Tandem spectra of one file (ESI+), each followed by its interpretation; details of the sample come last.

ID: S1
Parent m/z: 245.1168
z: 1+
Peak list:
    m/z = 84.9596, i = 0.34
    m/z = 95.0490, i = 0.34, label = C6H7O+
    m/z = 105.0697, i = 0.09, label = C8H9+
    m/z = 121.0645, i = 0.09, label = C8H9O+
    m/z = 131.0854, i = 0.10, label = C10H11+
    m/z = 143.0853, i = 0.17, label = C11H11+
    m/z = 156.0927, i = 0.09, label = C12H12+•
    m/z = 157.1008, i = 0.11, label = C12H13+ (C3H4O3 lost)
    m/z = 162.9733, i = 0.26
    m/z = 171.1166, i = 0.17, label = C13H15+ (C2H2O3 lost)
    m/z = 175.1115, i = 0.14, label = C12H15O+ (C3H2O2 lost)
    m/z = 180.9839, i = 0.68
    m/z = 181.1010, i = 0.10, label = C14H13+ (CH2O2 + H2O lost)
    m/z = 199.1114, i = 0.36, label = C14H15O+ (CH2O2 lost)
    m/z = 203.1062, i = 0.17, label = C13H15O2+ (C2H2O lost)
    m/z = 217.1220, i = 0.20, label = C14H17O2+ (CO lost)
    m/z = 227.1065, i = 0.20, label = C15H15O2+ (H2O lost)
    m/z = 245.1168, i = 1.00, label = precursor
Assignment: The ion is C15H17O3+. RT 234 s.

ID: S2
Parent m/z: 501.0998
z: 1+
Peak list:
    m/z = 91.8695, i = 0.02
    m/z = 118.0862, i = 0.08
    m/z = 141.9405, i = 0.01
    m/z = 147.0436, i = 0.02, label = C9H7O2+
    m/z = 185.0417, i = 0.10, label = C6H10NaO5+
    m/z = 338.0394, i = 0.15, label = C16H11NaO7+•
    m/z = 339.0477, i = 0.16, label = C16H12NaO7+
    m/z = 382.0185, i = 0.01
    m/z = 442.8133, i = 0.02
    m/z = 501.0996, i = 1.00, label = precursor
Assignment: [M+Na]+ of C22H22O12; a weak lead is Isorhamnetin-3-O-glucoside, COc1cc(-c2oc3cc(O)cc(O)c3c(=O)c2OC2OC(CO)C(O)C(O)C2O)ccc1O or something close to it. RT 237 s.
Possible structures for C22H22O12 [M+Na]+ (probability): Isorhamnetin-3-O-glucoside, COc1cc(-c2oc3cc(O)cc(O)c3c(=O)c2OC2OC(CO)C(O)C(O)C2O)ccc1O (0.62) | Rhamnetin 3-galactoside, COc1cc(O)c2c(=O)c(OC3OC(CO)C(O)C(O)C3O)c(-c3ccc(O)c(O)c3)oc2c1 (0.20) | not listed (0.18)

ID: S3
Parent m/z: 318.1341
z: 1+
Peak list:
    m/z = 79.0210, i = 0.10
    m/z = 90.0654, i = 0.08
    m/z = 189.0547, i = 0.11, label = C11H9O3+
    m/z = 203.0704, i = 0.10, label = C12H11O3+
    m/z = 273.0752, i = 1.00, label = C15H13O5+ (C2H7N lost)
    m/z = 275.0501, i = 0.11
    m/z = 286.0432, i = 0.17
    m/z = 303.0461, i = 0.32
Assignment: Best ion formula, uncertain: C17H20NO5+. A better scan would help confirm this. RT 237 s.

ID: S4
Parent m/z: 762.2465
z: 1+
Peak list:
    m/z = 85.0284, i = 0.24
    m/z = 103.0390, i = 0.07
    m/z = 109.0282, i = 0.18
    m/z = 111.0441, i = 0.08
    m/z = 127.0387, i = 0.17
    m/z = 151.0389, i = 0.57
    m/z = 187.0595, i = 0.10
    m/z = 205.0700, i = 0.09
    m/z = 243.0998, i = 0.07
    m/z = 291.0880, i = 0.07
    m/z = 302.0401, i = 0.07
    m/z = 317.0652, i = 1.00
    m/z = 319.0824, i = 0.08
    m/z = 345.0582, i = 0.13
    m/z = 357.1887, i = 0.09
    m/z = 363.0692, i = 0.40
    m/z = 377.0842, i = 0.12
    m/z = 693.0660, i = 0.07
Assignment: Small ions: 127.0387 C6H7O3+, 111.0441 C6H7O2+, 109.0282 C6H5O2+, 103.0390 C4H7O3+, 85.0284 C4H5O2+. RT 238 s.

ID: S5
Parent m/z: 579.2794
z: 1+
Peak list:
    m/z = 85.0284, i = 0.24, label = C4H5O2+
    m/z = 97.0283, i = 0.10, label = C5H5O2+
    m/z = 119.0853, i = 0.09, label = C9H11+
    m/z = 127.0387, i = 0.09, label = C6H7O3+
    m/z = 145.1010, i = 0.18, label = C11H13+
    m/z = 147.1166, i = 0.10, label = C11H15+
    m/z = 161.1322, i = 0.52, label = C12H17+
    m/z = 171.1167, i = 0.09, label = C13H15+
    m/z = 239.1790, i = 0.12, label = C18H23+
    m/z = 317.1892, i = 0.10, label = C23H25O+
    m/z = 335.2001, i = 0.63, label = C23H27O2+
    m/z = 345.1847, i = 0.14
    m/z = 353.2107, i = 0.40, label = C23H29O3+
    m/z = 363.1949, i = 0.30
    m/z = 371.2214, i = 0.19, label = C23H31O4+
    m/z = 381.2054, i = 0.14, label = C24H29O4+
    m/z = 417.2273, i = 0.10, label = C24H33O6+
    m/z = 579.2793, i = 1.00, label = precursor
Assignment: Likely Hellebrigenin glucoside, CC12CCC3C(CCC4(O)CC(OC5OC(CO)C(O)C(O)C5O)CCC34C=O)C1(O)CCC2c1ccc(=O)oc1 or a close isomer (C30H42O11, [M+H]+). Class: Steroids and steroid derivatives. RT 239 s.
Possible structures for C30H42O11 [M+H]+ (probability): Hellebrigenin glucoside, CC12CCC3C(CCC4(O)CC(OC5OC(CO)C(O)C(O)C5O)CCC34C=O)C1(O)CCC2c1ccc(=O)oc1 (0.18) | CC12CCC3C(CCC4CC(OC5OC(CO)C(O)C(O)C5O)CCC43C=O)C1(O)CC(O)C2c1ccc(=O)oc1 (0.04) | not listed (0.78)

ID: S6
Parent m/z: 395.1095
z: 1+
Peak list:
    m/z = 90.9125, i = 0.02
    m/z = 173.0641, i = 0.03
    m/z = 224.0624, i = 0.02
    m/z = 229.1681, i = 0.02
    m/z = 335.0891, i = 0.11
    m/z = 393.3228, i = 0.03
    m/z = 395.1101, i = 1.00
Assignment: The ion is C17H24KO8+. This ion alone may not settle the call. RT 242 s.

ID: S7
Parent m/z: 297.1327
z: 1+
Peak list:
    m/z = 79.0543, i = 0.23, label = C6H7+
    m/z = 81.0699, i = 0.24, label = C6H9+
    m/z = 95.0490, i = 0.08, label = C6H7O+
    m/z = 97.0283, i = 0.13, label = C5H5O2+
    m/z = 109.0646, i = 0.04, label = C7H9O+
    m/z = 111.0802, i = 1.00, label = C7H11O+
    m/z = 117.0696, i = 0.10, label = C9H9+
    m/z = 131.0853, i = 0.04, label = C10H11+
    m/z = 133.0646, i = 0.03
    m/z = 135.0801, i = 0.03
    m/z = 143.0853, i = 0.03
    m/z = 145.0645, i = 0.11, label = C10H9O+
    m/z = 159.0802, i = 0.06, label = C11H11O+
    m/z = 163.0750, i = 0.09, label = C10H11O2+
    m/z = 177.0907, i = 0.04
    m/z = 187.0750, i = 0.05, label = C12H11O2+
    m/z = 205.0856, i = 0.08, label = C12H13O3+ (C3H8O3 lost)
    m/z = 223.0962, i = 0.05, label = C12H15O4+ (C3H6O2 lost)
Assignment: Best ion formula, uncertain: C15H21O6+. RT 242 s.

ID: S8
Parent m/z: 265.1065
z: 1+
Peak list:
    m/z = 91.0539, i = 0.13, label = C7H7+
    m/z = 97.0283, i = 0.72, label = C5H5O2+
    m/z = 105.0697, i = 0.17, label = C8H9+
    m/z = 109.0647, i = 0.53, label = C7H9O+
    m/z = 117.0697, i = 0.70, label = C9H9+
    m/z = 131.0853, i = 0.12, label = C10H11+
    m/z = 133.0646, i = 0.15, label = C9H9O+
    m/z = 143.0856, i = 0.14, label = C11H11+
    m/z = 145.0645, i = 0.17, label = C10H9O+
    m/z = 159.0800, i = 0.15, label = C11H11O+
    m/z = 175.0388, i = 0.19, label = C10H7O3+ (C4H10O2 lost)
    m/z = 179.0701, i = 0.36, label = C10H11O3+ (C4H6O2 lost)
    m/z = 187.0750, i = 0.16, label = C12H11O2+ (C2H6O3 lost)
    m/z = 205.0494, i = 0.39, label = C11H9O4+ (C3H8O lost)
    m/z = 205.0855, i = 0.47, label = C12H13O3+ (C2H4O2 lost)
    m/z = 223.0967, i = 0.13, label = C12H15O4+ (C2H2O lost)
    m/z = 233.0442, i = 1.00
    m/z = 265.1056, i = 0.11, label = precursor
Assignment: Best ion formula, uncertain: C14H17O5+. RT 242 s.

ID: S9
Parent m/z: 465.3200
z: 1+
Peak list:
    m/z = 81.0699, i = 0.29, label = C6H9+
    m/z = 93.0697, i = 0.03
    m/z = 95.0854, i = 0.04
    m/z = 99.0803, i = 0.38, label = C6H11O+
    m/z = 107.0856, i = 0.05, label = C8H11+
    m/z = 109.1010, i = 1.00, label = C8H13+
    m/z = 121.1008, i = 0.04
    m/z = 145.1012, i = 0.03
    m/z = 173.0961, i = 0.05, label = C12H13O+
    m/z = 179.1431, i = 0.05, label = C12H19O+
    m/z = 215.1433, i = 0.03
    m/z = 231.1384, i = 0.04
    m/z = 249.1478, i = 0.05, label = C15H21O3+
    m/z = 331.2258, i = 0.11, label = C21H31O3+
    m/z = 393.2772, i = 0.05, label = C27H37O2+ (H8O4 lost)
    m/z = 411.2891, i = 0.10, label = C27H39O3+ (3 H2O lost)
    m/z = 429.2993, i = 0.63, label = C27H41O4+ (2 H2O lost)
    m/z = 447.3085, i = 0.06, label = C27H43O5+ (H2O lost)
Assignment: [M+H]+ of C27H44O6; a weak lead is Ecdysone, CC(C(O)CCC(C)(C)O)C1CCC2(O)C3=CC(=O)C4CC(O)C(O)CC4(C)C3CCC12C or something close to it. RT 244 s.
Possible structures for C27H44O6 [M+H]+ (probability): Ecdysone, CC(C(O)CCC(C)(C)O)C1CCC2(O)C3=CC(=O)C4CC(O)C(O)CC4(C)C3CCC12C (0.30) | CC(C)(O)CCC(O)C(C)(O)C1CCC2C3=CC(=O)C4CC(O)C(O)CC4(C)C3CCC21C (0.19) | 2-Deoxy-20-hydroxyecdysone, CC(C)(O)CCC(O)C(C)(O)C1CCC2(O)C3=CC(=O)C4CC(O)CCC4(C)C3CCC12C (0.05) | Ponasterone A, CC(C)CCC(O)C(C)(O)C1CCC2(O)C3=CC(=O)C4CC(O)C(O)CC4(C)C3CCC12C (0.04) | not listed (0.42)

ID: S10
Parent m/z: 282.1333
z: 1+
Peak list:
    m/z = 84.9597, i = 0.20
    m/z = 111.0431, i = 0.04, label = C6H7O2+
    m/z = 153.0545, i = 1.00, label = C8H9O3+
    m/z = 162.9729, i = 0.14
    m/z = 165.7981, i = 0.04
    m/z = 180.9839, i = 0.40
    m/z = 222.1884, i = 0.05
    m/z = 237.0755, i = 0.89, label = C12H13O5+ (C2H7N lost)
    m/z = 282.1329, i = 0.07, label = precursor
Assignment: Best ion formula, uncertain: C14H20NO5+. RT 245 s.

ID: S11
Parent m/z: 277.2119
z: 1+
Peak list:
    m/z = 132.1017, i = 0.57, label = C6H14NO2+
    m/z = 142.0860, i = 0.01
    m/z = 172.1329, i = 1.00, label = C9H18NO2+
    m/z = 200.1278, i = 0.27, label = C10H18NO3+ (C3H11NO lost)
    m/z = 205.0498, i = 0.03
    m/z = 230.9573, i = 0.01
    m/z = 232.1541, i = 0.62, label = C11H22NO4+ (C2H7N lost)
Assignment: Best ion formula, uncertain: C13H29N2O4+. RT 249 s.

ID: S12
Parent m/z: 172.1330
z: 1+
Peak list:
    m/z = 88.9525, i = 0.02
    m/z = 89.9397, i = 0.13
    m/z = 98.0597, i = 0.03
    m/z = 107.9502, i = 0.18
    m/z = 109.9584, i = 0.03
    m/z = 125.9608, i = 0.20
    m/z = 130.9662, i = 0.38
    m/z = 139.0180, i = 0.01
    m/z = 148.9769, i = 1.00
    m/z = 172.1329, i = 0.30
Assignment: The ion is C9H18NO2+. Much of the strong signal is not assigned to this ion. RT 249 s.

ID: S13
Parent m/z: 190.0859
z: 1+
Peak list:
    m/z = 91.8695, i = 0.02
    m/z = 121.9660, i = 0.25
    m/z = 144.0806, i = 0.48, label = C10H10N+ (CH2O2 lost)
    m/z = 144.9819, i = 0.05
    m/z = 149.0231, i = 0.05
    m/z = 149.0450, i = 0.02
    m/z = 166.9870, i = 0.02
    m/z = 167.0551, i = 0.04
    m/z = 169.0346, i = 0.01
    m/z = 190.0860, i = 1.00, label = precursor
Assignment: Best ion formula, uncertain: C11H12NO2+. RT 250 s.

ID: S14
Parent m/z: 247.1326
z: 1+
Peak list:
    m/z = 91.0541, i = 0.03, label = C7H7+
    m/z = 93.0699, i = 0.03, label = C7H9+
    m/z = 105.0699, i = 0.02, label = C8H9+
    m/z = 107.0490, i = 0.03, label = C7H7O+
    m/z = 121.0284, i = 0.04, label = C7H5O2+
    m/z = 121.0646, i = 0.04, label = C8H9O+
    m/z = 135.0441, i = 0.07, label = C8H7O2+
    m/z = 147.0800, i = 0.03, label = C10H11O+
    m/z = 148.0520, i = 0.07, label = C9H8O2+•
    m/z = 149.0596, i = 0.11, label = C9H9O2+ (C6H10O lost)
    m/z = 151.0389, i = 0.03, label = C8H7O3+ (C7H12 lost)
    m/z = 152.0467, i = 0.03, label = C8H8O3+•
    m/z = 165.0544, i = 0.03, label = C9H9O3+ (C6H10 lost)
    m/z = 175.0387, i = 0.11, label = C10H7O3+ (C5H12 lost)
    m/z = 191.0700, i = 0.03, label = C11H11O3+ (C4H8 lost)
    m/z = 229.0858, i = 0.21
    m/z = 229.1224, i = 0.02, label = C15H17O2+ (H2O lost)
    m/z = 247.1328, i = 1.00, label = precursor
Assignment: Best ion formula, uncertain: C15H19O3+. RT 253 s.

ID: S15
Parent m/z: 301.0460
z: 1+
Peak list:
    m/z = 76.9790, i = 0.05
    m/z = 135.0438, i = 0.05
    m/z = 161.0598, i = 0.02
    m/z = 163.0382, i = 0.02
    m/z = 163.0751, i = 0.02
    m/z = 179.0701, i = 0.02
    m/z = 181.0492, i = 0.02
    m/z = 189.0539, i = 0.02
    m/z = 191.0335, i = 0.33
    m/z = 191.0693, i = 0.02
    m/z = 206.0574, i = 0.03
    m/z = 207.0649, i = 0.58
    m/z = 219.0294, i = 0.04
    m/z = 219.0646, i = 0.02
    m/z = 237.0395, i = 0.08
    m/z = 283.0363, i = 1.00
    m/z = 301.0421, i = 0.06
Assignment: Reads as metal adduct ion. RT 253 s.

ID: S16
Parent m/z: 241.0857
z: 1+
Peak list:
    m/z = 84.9596, i = 0.02
    m/z = 103.0540, i = 0.04, label = C8H7+
    m/z = 107.0491, i = 0.02, label = C7H7O+
    m/z = 131.0490, i = 0.26, label = C9H7O+
    m/z = 135.0439, i = 0.02, label = C8H7O2+
    m/z = 137.0231, i = 0.38, label = C7H5O3+
    m/z = 155.0854, i = 0.02, label = C12H11+ (C3H2O3 lost)
    m/z = 162.9733, i = 0.02
    m/z = 163.0386, i = 0.05, label = C9H7O3+ (C6H6 lost)
    m/z = 171.0802, i = 0.02, label = C12H11O+ (C3H2O2 lost)
    m/z = 180.9838, i = 0.03
    m/z = 188.0225, i = 0.02
    m/z = 195.0801, i = 0.09, label = C14H11O+ (CH2O2 lost)
    m/z = 197.0281, i = 0.03
    m/z = 199.0747, i = 0.02, label = C13H11O2+ (C2H2O lost)
    m/z = 223.0750, i = 0.06, label = C15H11O2+ (H2O lost)
    m/z = 226.0621, i = 0.06, label = C14H10O3+•
    m/z = 241.0856, i = 1.00, label = precursor
Assignment: Likely 7-Hydroxyflavanone, O=C1CC(c2ccccc2)Oc2cc(O)ccc21 or a close isomer (C15H12O3, [M+H]+). RT 256 s.
Possible structures for C15H12O3 [M+H]+ (probability): 7-Hydroxyflavanone, O=C1CC(c2ccccc2)Oc2cc(O)ccc21 (0.28) | 6-Hydroxyflavanone, O=C1CC(c2ccccc2)Oc2ccc(O)cc21 (0.12) | 2',4'-Dihydroxychalcone, O=C(C=Cc1ccccc1)c1ccc(O)cc1O (0.08) | not listed (0.52)

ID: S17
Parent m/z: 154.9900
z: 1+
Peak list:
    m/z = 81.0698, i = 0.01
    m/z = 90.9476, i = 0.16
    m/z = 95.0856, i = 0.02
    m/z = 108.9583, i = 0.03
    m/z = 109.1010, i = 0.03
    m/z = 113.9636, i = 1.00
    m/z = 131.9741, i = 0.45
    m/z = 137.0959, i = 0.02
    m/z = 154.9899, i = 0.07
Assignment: Likely iron adduct ion: FeC4H7N2O+. RT 256 s.

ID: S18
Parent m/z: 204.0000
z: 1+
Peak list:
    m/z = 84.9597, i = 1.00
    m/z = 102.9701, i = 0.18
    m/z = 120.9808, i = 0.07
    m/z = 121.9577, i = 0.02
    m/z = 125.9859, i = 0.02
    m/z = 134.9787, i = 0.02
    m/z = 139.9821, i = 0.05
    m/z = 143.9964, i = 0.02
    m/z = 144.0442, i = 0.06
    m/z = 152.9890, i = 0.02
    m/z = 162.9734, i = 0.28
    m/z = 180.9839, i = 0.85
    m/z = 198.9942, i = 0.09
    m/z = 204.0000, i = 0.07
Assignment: Reads as inorganic or metal-containing ion. RT 261 s.

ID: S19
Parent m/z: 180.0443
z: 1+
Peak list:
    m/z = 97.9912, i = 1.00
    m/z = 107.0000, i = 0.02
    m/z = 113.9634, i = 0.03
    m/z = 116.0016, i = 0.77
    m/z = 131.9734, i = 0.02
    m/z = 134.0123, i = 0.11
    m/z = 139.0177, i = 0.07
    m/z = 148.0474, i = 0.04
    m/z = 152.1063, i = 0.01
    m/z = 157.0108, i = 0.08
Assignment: Likely calcium adduct ion: CaC6H10N3O+. RT 266 s.

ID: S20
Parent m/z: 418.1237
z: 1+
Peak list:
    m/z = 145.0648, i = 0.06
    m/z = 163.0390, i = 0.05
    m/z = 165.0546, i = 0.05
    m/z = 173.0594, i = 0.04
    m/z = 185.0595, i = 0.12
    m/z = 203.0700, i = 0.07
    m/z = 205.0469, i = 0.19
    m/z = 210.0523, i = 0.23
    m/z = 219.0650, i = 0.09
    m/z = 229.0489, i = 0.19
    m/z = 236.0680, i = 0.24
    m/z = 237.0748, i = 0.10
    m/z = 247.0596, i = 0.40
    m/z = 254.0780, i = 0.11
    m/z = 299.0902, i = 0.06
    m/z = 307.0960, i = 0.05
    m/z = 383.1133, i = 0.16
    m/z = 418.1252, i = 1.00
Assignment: Tentative formulas, best first: C19H20N3O8+ (score 0.60, explains 83%). Top candidate: [M+H]+ of C19H19N3O8. If C19H20N3O8+: main product ions: 299.0902 C17H15O5+, 247.0596 C13H11O5+, 237.0748 C12H13O5+, 229.0489 C13H9O4+, 219.0650 C12H11O4+, 203.0700 C12H11O3+, 185.0595 C12H9O2+, 173.0594 C11H9O2+, 165.0546 C9H9O3+, 163.0390 C9H7O3+, 145.0648 C10H9O+. RT 272 s.

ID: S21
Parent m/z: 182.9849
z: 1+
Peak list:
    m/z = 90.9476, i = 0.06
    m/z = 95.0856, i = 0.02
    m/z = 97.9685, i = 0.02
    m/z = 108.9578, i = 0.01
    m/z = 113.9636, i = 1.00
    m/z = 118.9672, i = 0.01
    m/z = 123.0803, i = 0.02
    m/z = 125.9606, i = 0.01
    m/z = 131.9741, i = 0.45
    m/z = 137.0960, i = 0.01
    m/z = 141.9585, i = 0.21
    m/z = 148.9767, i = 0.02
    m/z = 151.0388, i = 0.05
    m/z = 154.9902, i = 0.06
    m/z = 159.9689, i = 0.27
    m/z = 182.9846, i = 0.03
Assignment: Reads as inorganic or metal-containing ion. RT 273 s.

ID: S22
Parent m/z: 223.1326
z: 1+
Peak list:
    m/z = 79.0213, i = 0.04
    m/z = 107.0853, i = 0.01
    m/z = 121.1008, i = 0.01, label = C9H13+
    m/z = 139.0751, i = 0.16, label = C8H11O2+ (C5H8O lost)
    m/z = 149.0227, i = 0.01
    m/z = 149.0959, i = 0.12, label = C10H13O+ (C3H6O2 lost)
    m/z = 163.0751, i = 0.01, label = C10H11O2+ (C3H8O lost)
    m/z = 163.1109, i = 0.02, label = C11H15O+ (C2H4O2 lost)
    m/z = 164.1194, i = 0.11, label = C11H16O+•
    m/z = 176.9797, i = 0.02
    m/z = 177.0542, i = 0.01
    m/z = 189.0300, i = 0.01
    m/z = 192.0768, i = 0.01
    m/z = 194.0934, i = 0.03, label = C11H14O3+•
    m/z = 199.9964, i = 0.01
    m/z = 223.1326, i = 1.00, label = precursor
Assignment: Best ion formula, uncertain: C13H19O3+. RT 278 s.

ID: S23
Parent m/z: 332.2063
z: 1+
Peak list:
    m/z = 107.0489, i = 0.07, label = C7H7O+
    m/z = 111.0441, i = 0.13, label = C6H7O2+
    m/z = 125.0596, i = 0.19, label = C7H9O2+
    m/z = 139.1115, i = 0.07, label = C9H15O+
    m/z = 153.0547, i = 0.09, label = C8H9O3+
    m/z = 167.1066, i = 0.23, label = C10H15O2+
    m/z = 171.0650, i = 0.18, label = C8H11O4+
    m/z = 181.1215, i = 0.10, label = C11H17O2+
    m/z = 186.0303, i = 0.08
    m/z = 209.1167, i = 0.30
    m/z = 223.1327, i = 0.64, label = C13H19O3+
    m/z = 237.1128, i = 0.09, label = C13H17O4+ (C3H13NO2 lost)
    m/z = 241.1431, i = 0.32, label = C13H21O4+ (C3H9NO2 lost)
    m/z = 255.1232, i = 0.11, label = C13H19O5+ (C3H11NO lost)
    m/z = 269.1380, i = 1.00, label = C14H21O5+ (C2H9NO lost)
    m/z = 314.1075, i = 0.16
    m/z = 314.2470, i = 0.08
    m/z = 332.2060, i = 0.19, label = precursor
Assignment: C16H30NO6+; most likely C16H26O6 as [M+NH4]+. No structure assigned. RT 278 s.

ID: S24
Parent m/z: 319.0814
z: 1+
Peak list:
    m/z = 123.0438, i = 0.51, label = C7H7O2+
    m/z = 127.0389, i = 0.04, label = C6H7O3+
    m/z = 135.0440, i = 0.04
    m/z = 141.0545, i = 0.03
    m/z = 151.0751, i = 0.34, label = C9H11O2+
    m/z = 161.0230, i = 0.07, label = C9H5O3+
    m/z = 163.0387, i = 0.60, label = C9H7O3+
    m/z = 167.0337, i = 1.00, label = C8H7O4+
    m/z = 179.0336, i = 0.12, label = C9H7O4+
    m/z = 181.0492, i = 0.15, label = C9H9O4+
    m/z = 193.0856, i = 0.18
    m/z = 209.0442, i = 0.20, label = C10H9O5+
    m/z = 227.0698, i = 0.05, label = C14H11O3+ (C2H4O4 lost)
    m/z = 245.0805, i = 0.74, label = C14H13O4+ (C2H2O3 lost)
    m/z = 255.0649, i = 0.04, label = C15H11O4+ (CH2O2 + H2O lost)
    m/z = 273.0754, i = 0.81, label = C15H13O5+ (CH2O2 lost)
    m/z = 301.0703, i = 0.24, label = C16H13O6+ (H2O lost)
    m/z = 319.0811, i = 0.17, label = precursor
Assignment: [M+H]+ of C16H14O7; best candidate, uncertain: COc1cc(O)c2c(c1)OC(c1ccc(O)c(O)c1)C(O)C2=O. Class: Flavonoids. RT 279 s.
Possible structures for C16H14O7 [M+H]+ (probability): COc1cc(O)c2c(c1)OC(c1ccc(O)c(O)c1)C(O)C2=O (0.57) | Cc1c(O)cc2c(c1O)C(=O)C(O)C(c1ccc(O)c(O)c1)O2 (0.11) | Cc1c(O)cc(O)c2c1OC(c1ccc(O)c(O)c1)C(O)C2=O (0.05) | not listed (0.27)

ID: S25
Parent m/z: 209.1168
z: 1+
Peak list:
    m/z = 81.0698, i = 0.22, label = C6H9+
    m/z = 83.0491, i = 0.54, label = C5H7O+
    m/z = 84.9596, i = 1.00
    m/z = 85.9630, i = 0.14
    m/z = 102.9699, i = 0.22
    m/z = 109.0647, i = 0.22, label = C7H9O+
    m/z = 121.1008, i = 0.36, label = C9H13+ (C3H4O3 lost)
    m/z = 125.0596, i = 0.40, label = C7H9O2+ (C5H8O lost)
    m/z = 125.9858, i = 0.16
    m/z = 135.1167, i = 0.16, label = C10H15+ (C2H2O3 lost)
    m/z = 137.0593, i = 0.30, label = C8H9O2+ (C4H8O lost)
    m/z = 143.9968, i = 0.26
    m/z = 145.0003, i = 0.19
    m/z = 153.0545, i = 0.27, label = C8H9O3+ (C4H8 lost)
    m/z = 163.1114, i = 0.26, label = C11H15O+ (CH2O2 lost)
    m/z = 181.1220, i = 0.19, label = C11H17O2+ (CO lost)
    m/z = 191.1064, i = 0.19, label = C12H15O2+ (H2O lost)
    m/z = 209.1169, i = 0.63, label = precursor
Assignment: The ion is C12H17O3+. RT 279 s.

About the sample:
Acquired on: Q Exactive
Preparation in this study: NIH natural product mixture, reversed-phase LC-MS/MS on Q Exactive in data-dependent mode, positive mode, with post-column infusion of salt solution or water; triplicate injections.
This injection: material: NIH natural product standard mixture; treatment: post-column water (control)
Data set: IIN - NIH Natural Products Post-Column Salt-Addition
